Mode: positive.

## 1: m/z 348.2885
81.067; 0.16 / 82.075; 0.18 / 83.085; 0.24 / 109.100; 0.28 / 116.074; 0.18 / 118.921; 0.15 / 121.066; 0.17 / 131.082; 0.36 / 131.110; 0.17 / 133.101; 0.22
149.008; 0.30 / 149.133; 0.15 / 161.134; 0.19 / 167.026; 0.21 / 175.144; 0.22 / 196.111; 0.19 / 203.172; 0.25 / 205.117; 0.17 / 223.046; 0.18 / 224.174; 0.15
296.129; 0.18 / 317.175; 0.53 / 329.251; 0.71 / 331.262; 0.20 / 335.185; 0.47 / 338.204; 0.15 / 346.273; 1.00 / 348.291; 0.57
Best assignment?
Ion formula probably C22H38NO2+. Retention time: 8.5 min.

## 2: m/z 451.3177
75.042; 0.16 / 83.084; 0.07 / 95.085; 0.09 "C7H11+" / 97.102; 0.07 "C7H13+" / 98.982; 0.48 / 109.104; 0.07 / 119.931; 0.07 / 127.015; 0.50 "C2H8O4P+" / 128.115; 0.07 / 136.078; 0.14
147.036; 0.08 / 155.010; 0.45 "C3H8O5P+" / 157.014; 0.07 / 165.059; 0.13 / 182.078; 0.17 / 183.042; 1.00 "C5H12O5P+" / 201.052; 0.11 "C5H14O6P+" / 231.144; 0.10 / 269.224; 0.10 / 303.226; 0.07
317.279; 0.09 / 325.173; 0.08 / 331.297; 0.07 / 389.335; 0.10 / 403.326; 0.09 / 415.365; 0.16 / 449.301; 0.13 / 449.364; 0.10
Which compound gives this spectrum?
Ion formula probably C23H48O6P+. (p = 0.57). Retention time: 10.0 min.

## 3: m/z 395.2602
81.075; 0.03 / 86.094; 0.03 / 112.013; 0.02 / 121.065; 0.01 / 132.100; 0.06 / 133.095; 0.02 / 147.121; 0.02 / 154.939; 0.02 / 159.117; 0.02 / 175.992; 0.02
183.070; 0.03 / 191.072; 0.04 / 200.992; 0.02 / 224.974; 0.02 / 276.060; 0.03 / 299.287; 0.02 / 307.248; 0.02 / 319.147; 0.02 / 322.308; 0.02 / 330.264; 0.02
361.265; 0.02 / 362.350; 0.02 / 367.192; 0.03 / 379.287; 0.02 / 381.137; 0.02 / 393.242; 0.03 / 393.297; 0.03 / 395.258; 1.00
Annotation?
Fragments with one fitting formula: 159.117 C12H15+, 121.065 C8H9O+. Retention time: 10.7 min.

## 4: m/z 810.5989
86.096; 0.02 / 104.106; 0.01 / 125.000; 0.05 "C2H6O4P+" / 142.908; 0.01 / 146.979; 0.03 / 149.131; 0.02 / 184.074; 1.00 "C5H15NO4P+" / 185.076; 0.05 / 329.195; 0.01 / 341.305; 0.01
356.197; 0.01 / 397.238; 0.01 / 442.251; 0.02 / 481.877; 0.01 / 485.824; 0.01 / 486.816; 0.01 / 504.291; 0.02 / 591.765; 0.01 / 627.541; 0.06 / 628.533; 0.02
645.416; 0.02 / 645.463; 0.02 / 682.282; 0.01 / 750.507; 0.01 / 751.529; 0.01 / 807.597; 0.01 / 808.581; 0.10 / 810.598; 0.44 "C46H85NO8P+ precursor"
Best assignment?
C46H85NO8P+; most likely C46H84NO8P as [M+H]+. No structure assigned. Class: Glycerophospholipids. (p = 0.92). Retention time: 8.9 min.

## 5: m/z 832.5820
86.096; 0.05 "C5H12N+" / 130.038; 0.04 / 146.981; 0.23 "C2H5NaO4P+" / 163.013; 0.04 / 184.006; 0.03 / 184.073; 1.00 / 185.125; 0.06 / 189.124; 0.03 / 339.296; 0.04 / 341.309; 0.04
627.530; 0.04 "C39H72NaO4+" / 628.539; 0.04 "C35H76NNaO4P+" / 629.541; 0.09 / 647.501; 0.07 / 649.515; 0.30 / 651.530; 0.09 / 652.545; 0.10 / 771.475; 0.04 / 772.489; 0.05 / 773.509; 0.19 "C43H75NaO8P+ (C3H9N lost)"
774.518; 0.10 "C43H76NaO8P+•" / 775.529; 0.07 / 801.495; 0.04 / 808.568; 0.03 / 829.619; 0.04 / 830.564; 0.38 / 831.013; 0.04 / 832.579; 0.96 "C46H84NNaO8P+ precursor"
What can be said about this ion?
Ion formula probably C46H84NNaO8P+. Class: Glycerophospholipids. This scan alone may not settle the call. (p = 0.74). Retention time: 11.4 min.

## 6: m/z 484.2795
81.067; 0.06 / 119.082; 0.05 / 131.087; 0.05 / 136.928; 0.05 / 141.126; 0.05 / 145.997; 0.08 "C2H6NNaO3P+" / 172.951; 0.07 / 173.018; 0.05 / 176.993; 0.07 / 191.108; 0.05
195.002; 0.07 / 197.096; 0.05 "C14H13O+" / 201.164; 0.05 "C15H21+" / 209.056; 0.07 / 237.166; 0.05 / 263.202; 0.04 / 279.237; 0.04 / 288.246; 0.06 / 315.289; 0.05 "C19H39O3+ (C4H5NNaO3P lost)" / 373.207; 0.06
376.071; 0.04 / 412.278; 0.05 / 423.281; 0.05 / 441.236; 0.67 "C21H39NaO6P+ (C2H5N lost)" / 442.239; 0.06 / 457.196; 0.12 / 482.416; 0.07 / 484.279; 1.00 "C23H44NNaO6P+ precursor"
What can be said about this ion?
Ion formula probably C23H44NNaO6P+. (p = 0.61). Retention time: 7.4 min.

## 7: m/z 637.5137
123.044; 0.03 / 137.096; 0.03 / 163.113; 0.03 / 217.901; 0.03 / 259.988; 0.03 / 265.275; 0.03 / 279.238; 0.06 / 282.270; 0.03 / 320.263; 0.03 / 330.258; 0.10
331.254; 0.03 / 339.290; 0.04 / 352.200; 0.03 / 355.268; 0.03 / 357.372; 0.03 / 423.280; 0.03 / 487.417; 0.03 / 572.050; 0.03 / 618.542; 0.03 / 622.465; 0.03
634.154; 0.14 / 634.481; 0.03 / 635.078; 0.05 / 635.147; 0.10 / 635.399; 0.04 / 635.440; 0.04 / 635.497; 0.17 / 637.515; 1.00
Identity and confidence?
Fragments with one fitting formula: 137.096 C9H13O+. Retention time: 11.5 min.

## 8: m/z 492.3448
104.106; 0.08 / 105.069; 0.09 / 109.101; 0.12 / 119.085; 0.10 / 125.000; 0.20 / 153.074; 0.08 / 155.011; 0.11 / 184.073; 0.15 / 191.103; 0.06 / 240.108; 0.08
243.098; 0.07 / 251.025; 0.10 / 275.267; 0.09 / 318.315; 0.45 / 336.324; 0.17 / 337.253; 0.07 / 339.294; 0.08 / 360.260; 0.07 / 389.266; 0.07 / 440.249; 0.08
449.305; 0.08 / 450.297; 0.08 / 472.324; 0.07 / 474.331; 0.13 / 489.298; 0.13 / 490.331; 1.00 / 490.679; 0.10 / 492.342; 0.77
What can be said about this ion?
Fragments with one fitting formula: 119.085 C9H11+, 109.101 C8H13+. Retention time: 8.1 min.

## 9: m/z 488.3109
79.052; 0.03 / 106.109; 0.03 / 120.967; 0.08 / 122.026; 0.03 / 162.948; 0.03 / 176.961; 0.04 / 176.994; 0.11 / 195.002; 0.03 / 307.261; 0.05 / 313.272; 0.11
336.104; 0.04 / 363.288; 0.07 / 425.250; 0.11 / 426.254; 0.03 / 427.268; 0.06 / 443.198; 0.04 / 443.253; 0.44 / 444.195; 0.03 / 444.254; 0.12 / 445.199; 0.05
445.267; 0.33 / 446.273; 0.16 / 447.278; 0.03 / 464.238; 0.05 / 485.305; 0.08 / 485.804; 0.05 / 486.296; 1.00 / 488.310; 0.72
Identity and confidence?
The ion is C23H48NNaO6P+. Retention time: 7.9 min.

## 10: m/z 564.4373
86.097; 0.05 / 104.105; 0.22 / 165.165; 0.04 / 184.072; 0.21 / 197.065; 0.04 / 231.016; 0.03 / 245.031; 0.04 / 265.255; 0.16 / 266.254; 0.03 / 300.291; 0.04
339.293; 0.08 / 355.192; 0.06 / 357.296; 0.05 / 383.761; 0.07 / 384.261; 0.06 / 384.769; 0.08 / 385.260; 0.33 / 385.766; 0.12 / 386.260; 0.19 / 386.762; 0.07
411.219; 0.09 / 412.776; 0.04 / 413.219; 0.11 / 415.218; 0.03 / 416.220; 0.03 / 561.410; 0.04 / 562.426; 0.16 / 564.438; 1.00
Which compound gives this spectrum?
Ion formula probably C30H63NO6P+. Retention time: 10.0 min.

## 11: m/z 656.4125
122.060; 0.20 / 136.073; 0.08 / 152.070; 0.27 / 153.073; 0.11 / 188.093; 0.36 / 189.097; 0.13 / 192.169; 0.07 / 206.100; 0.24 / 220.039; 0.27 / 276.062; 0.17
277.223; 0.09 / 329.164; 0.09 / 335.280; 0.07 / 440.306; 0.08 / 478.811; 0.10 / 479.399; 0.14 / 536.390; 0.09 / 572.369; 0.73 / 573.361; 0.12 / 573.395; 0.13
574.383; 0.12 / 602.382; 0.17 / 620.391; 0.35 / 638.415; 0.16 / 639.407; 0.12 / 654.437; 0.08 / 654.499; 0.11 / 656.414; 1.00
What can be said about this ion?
Neutral losses: 2 H2O to 620.391, 3 H2O to 602.382. Fragments with one fitting formula: 152.070 C8H10NO2+, 122.060 C7H8NO+. Retention time: 9.2 min.

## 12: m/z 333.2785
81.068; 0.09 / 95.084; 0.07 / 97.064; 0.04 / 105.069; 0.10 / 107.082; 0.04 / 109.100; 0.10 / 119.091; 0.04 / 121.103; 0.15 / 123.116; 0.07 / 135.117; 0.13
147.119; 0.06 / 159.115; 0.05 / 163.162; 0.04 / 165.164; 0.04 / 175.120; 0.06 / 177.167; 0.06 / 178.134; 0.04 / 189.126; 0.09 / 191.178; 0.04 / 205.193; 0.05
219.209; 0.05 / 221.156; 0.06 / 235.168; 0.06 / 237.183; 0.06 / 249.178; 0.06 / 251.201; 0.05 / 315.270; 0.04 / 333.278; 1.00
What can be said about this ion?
The ion is C22H37O2+. Retention time: 10.5 min.

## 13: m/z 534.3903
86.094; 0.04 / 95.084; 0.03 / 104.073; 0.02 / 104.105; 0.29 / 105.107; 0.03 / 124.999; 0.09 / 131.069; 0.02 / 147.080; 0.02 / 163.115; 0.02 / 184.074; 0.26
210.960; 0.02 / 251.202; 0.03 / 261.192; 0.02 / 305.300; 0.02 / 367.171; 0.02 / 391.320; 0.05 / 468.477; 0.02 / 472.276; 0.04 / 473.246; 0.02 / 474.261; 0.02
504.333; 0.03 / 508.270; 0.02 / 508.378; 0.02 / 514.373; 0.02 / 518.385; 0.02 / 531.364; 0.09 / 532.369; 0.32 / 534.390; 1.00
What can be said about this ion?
The ion is C28H57NO6P+. This scan alone may not settle the call. Retention time: 8.2 min.

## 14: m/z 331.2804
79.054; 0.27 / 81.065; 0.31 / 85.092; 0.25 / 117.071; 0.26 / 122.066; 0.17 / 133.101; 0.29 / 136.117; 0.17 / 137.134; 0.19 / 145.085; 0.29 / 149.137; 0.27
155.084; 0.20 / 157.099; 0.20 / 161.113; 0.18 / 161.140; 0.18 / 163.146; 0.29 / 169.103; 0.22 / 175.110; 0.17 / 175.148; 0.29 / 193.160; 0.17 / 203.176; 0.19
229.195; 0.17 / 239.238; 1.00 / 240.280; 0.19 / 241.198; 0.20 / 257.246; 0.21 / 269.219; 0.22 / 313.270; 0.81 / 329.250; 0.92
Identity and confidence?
Neutral losses: H2O to 313.270. Fragments with one fitting formula: 161.140 C6H17N4O+, 79.054 C6H7+. Retention time: 9.6 min.

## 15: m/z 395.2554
75.042; 0.04 / 83.083; 0.10 / 90.976; 0.03 / 98.982; 0.18 / 109.098; 0.06 / 111.116; 0.06 "C8H15+" / 112.030; 0.04 / 115.111; 0.03 / 135.118; 0.05 / 155.010; 1.00 "C3H8O5P+"
155.176; 0.06 / 156.008; 0.05 / 166.124; 0.03 / 173.019; 0.05 / 184.089; 0.04 / 215.182; 0.04 / 222.226; 0.04 / 262.818; 0.05 / 290.681; 0.04 / 291.238; 0.03
295.311; 0.04 / 297.243; 0.04 / 297.280; 0.09 / 298.278; 0.06 / 347.742; 0.05 / 391.215; 0.04 / 393.348; 0.05 / 395.259; 0.04 "C19H40O6P+ precursor"
Which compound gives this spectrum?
A weak lead: LPA O-16:1, C19H39O6P, [M+H]+. (p = 0.58). Retention time: 8.6 min.

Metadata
Source: Mus musculus
Instrument: maXis
Extract: ethanol-water (9:1)
Material: feces
Time: 11 months
Strain: C57Bl/6
Treatment: high-fat diet
Antibiotics: none
Health: HCC
Method: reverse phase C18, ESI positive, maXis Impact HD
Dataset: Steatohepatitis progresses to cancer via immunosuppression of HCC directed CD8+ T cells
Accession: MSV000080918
